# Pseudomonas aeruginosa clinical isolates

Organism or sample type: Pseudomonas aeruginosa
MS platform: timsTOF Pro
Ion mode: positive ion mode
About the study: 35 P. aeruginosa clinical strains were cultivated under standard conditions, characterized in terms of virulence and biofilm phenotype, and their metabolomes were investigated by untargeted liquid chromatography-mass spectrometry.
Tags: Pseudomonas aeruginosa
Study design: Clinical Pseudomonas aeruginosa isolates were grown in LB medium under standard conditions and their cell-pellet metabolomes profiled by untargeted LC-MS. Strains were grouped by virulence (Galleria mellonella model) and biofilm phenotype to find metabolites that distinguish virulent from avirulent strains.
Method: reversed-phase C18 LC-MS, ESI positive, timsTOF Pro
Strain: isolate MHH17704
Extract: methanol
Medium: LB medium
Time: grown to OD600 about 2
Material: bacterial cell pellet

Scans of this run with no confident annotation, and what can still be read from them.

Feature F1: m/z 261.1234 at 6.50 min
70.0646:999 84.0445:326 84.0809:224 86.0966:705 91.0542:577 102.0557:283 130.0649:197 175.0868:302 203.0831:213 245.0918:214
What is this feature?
Likely formula C14H16N2O3 ([M+H]+, ion C14H17N2O3+).
Fragment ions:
  70.0646 = C4H8N+
  84.0445 = C4H6NO+
  84.0809 = C5H10N+
  86.0966 = C5H12N+
  91.0542 = C7H7+
  102.0557 = C4H8NO2+
  130.0649 = C9H8N+
  175.0868 = C10H11N2O+
  245.0918 = C13H13N2O3+
Candidates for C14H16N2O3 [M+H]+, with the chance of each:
  14% cyclo(tyrosyl-prolyl), O=C1NC(Cc2ccc(O)cc2)C(=O)N2CCCC12
  5% cyclo(Phe-4-Hyp), O=C1C(Cc2ccccc2)N=C(O)C2CC(O)CN12
  4% cyclo(-L-Phe-D-6-Hyp), O=C1C(Cc2ccccc2)N=C(O)C2(O)CCCN12
  77% other

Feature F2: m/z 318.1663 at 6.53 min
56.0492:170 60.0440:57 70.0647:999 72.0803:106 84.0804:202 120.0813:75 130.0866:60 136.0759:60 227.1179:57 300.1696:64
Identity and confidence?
Tentative composition C13H24N3O6+. The call may need more than this one scan.
Fragment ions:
  56.0492 = C3H6N+
  60.0440 = C2H6NO+
  70.0647 = C4H8N+
  72.0803 = C4H10N+
  84.0804 = C5H10N+
  120.0813 = C8H10N+
  130.0866 = C6H12NO2+
  136.0759 = C8H10NO+

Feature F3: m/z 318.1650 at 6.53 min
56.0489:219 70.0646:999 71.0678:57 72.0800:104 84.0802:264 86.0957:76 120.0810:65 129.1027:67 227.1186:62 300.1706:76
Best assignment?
Fragments with one fitting formula: 129.1027 C6H13N2O+, 120.0810 C8H10N+.

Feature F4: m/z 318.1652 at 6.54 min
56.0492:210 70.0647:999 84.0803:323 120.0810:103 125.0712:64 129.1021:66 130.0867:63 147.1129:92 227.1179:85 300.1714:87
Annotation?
Formula candidates: C15H29NO2PS+ 0.21; C13H24N3O6+ 0.10. Fragments with one fitting formula: 147.1129 C6H15N2O2+, 130.0867 C6H12NO2+, 129.1021 C6H13N2O+, 125.0712 C6H9N2O+, 120.0810 C8H10N+, 84.0803 C5H10N+, 70.0647 C4H8N+, 56.0492 C3H6N+.

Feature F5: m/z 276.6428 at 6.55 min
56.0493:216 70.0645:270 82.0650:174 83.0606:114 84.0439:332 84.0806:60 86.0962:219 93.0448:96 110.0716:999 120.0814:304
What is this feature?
Fragments with one fitting formula: 56.0493 C3H6N+.

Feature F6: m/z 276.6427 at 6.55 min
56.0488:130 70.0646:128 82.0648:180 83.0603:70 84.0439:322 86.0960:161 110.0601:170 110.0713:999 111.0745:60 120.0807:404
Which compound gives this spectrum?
Not annotated.

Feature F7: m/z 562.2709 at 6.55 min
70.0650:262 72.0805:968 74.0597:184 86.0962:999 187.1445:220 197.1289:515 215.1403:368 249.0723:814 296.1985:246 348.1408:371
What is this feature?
Likely formula C23H39N5O11 ([M+H]+, ion C23H40N5O11+).
Fragment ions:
  70.0650 = C4H8N+
  72.0805 = C4H10N+
  74.0597 = C3H8NO+
  86.0962 = C5H12N+
  187.1445 = C9H19N2O2+
  197.1289 = C10H17N2O2+
  215.1403 = C10H19N2O3+
  249.0723 = C8H13N2O7+
  296.1985 = C17H28O4+•
  348.1408 = C13H22N3O8+

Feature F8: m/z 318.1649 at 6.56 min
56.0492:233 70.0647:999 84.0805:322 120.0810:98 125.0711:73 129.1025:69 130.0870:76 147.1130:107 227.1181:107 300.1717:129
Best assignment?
Formula candidates: C15H29NO2PS+ 0.26. Fragments with one fitting formula: 147.1130 C6H15N2O2+, 130.0870 C6H12NO2+, 129.1025 C6H13N2O+, 125.0711 C6H9N2O+, 120.0810 C8H10N+, 84.0805 C5H10N+, 70.0647 C4H8N+, 56.0492 C3H6N+.

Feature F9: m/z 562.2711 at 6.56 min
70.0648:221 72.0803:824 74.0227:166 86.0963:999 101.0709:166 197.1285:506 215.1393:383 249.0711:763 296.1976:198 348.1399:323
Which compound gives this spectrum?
Likely formula C23H39N5O11 ([M+H]+, ion C23H40N5O11+).
Fragment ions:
  70.0648 = C4H8N+
  72.0803 = C4H10N+
  86.0963 = C5H12N+
  101.0709 = C4H9N2O+
  197.1285 = C10H17N2O2+
  215.1393 = C10H19N2O3+
  296.1976 = C15H26N3O3+
  348.1399 = C13H22N3O8+

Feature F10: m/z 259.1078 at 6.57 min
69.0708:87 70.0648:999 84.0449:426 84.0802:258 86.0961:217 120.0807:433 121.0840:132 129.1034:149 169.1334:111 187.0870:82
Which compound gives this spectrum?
Tentative composition C14H15N2O3+.
Fragment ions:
  69.0708 = C5H9+
  70.0648 = C4H8N+
  84.0449 = C4H6NO+
  84.0802 = C5H10N+
  120.0807 = C8H10N+
  187.0870 = C11H11N2O+

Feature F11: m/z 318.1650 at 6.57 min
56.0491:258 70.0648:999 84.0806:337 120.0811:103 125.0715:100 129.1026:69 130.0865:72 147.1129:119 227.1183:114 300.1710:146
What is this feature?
Formula candidates: C15H29NO2PS+ 0.28. Fragments with one fitting formula: 147.1129 C6H15N2O2+, 130.0865 C6H12NO2+, 129.1026 C6H13N2O+, 125.0715 C6H9N2O+, 120.0811 C8H10N+, 84.0806 C5H10N+, 70.0648 C4H8N+, 56.0491 C3H6N+.

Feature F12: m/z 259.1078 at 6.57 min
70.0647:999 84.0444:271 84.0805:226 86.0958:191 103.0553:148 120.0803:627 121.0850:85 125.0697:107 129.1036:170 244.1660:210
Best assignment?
Tentative composition C14H15N2O3+.
Fragment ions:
  70.0647 = C4H8N+
  84.0444 = C4H6NO+
  84.0805 = C5H10N+
  103.0553 = C8H7+
  120.0803 = C8H10N+

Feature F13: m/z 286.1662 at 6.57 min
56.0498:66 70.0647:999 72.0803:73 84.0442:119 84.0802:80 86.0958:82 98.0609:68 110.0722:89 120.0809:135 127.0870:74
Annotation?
Formula candidates: C15H20N5O+ 0.59. Top candidate: [M+H]+ of C15H19N5O. If C15H20N5O+: fragment formulas: 127.0870 C6H11N2O+, 120.0809 C8H10N+, 110.0722 C5H8N3+, 98.0609 C5H8NO+, 86.0958 C5H12N+, 84.0802 C5H10N+, 84.0442 C4H6NO+, 72.0803 C4H10N+, 70.0647 C4H8N+, 56.0498 C3H6N+.

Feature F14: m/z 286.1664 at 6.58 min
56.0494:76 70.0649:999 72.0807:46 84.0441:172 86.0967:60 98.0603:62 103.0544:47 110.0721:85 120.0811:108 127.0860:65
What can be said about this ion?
Fragments with one fitting formula: 120.0811 C8H10N+, 98.0603 C5H8NO+, 86.0967 C5H12N+, 84.0441 C4H6NO+, 70.0649 C4H8N+, 56.0494 C3H6N+.

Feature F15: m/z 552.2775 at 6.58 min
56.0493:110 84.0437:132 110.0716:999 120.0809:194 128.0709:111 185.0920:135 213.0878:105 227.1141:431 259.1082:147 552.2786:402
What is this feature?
Tentative composition C24H38N7O8+. This scan alone may not settle the call.
Fragment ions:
  56.0493 = C3H6N+
  84.0437 = C4H6NO+
  110.0716 = C5H8N3+
  120.0809 = C8H10N+
  128.0709 = C6H10NO2+
  185.0920 = C8H13N2O3+
  227.1141 = C9H15N4O3+
  259.1082 = C14H15N2O3+
  552.2786 = C24H38N7O8+ precursor
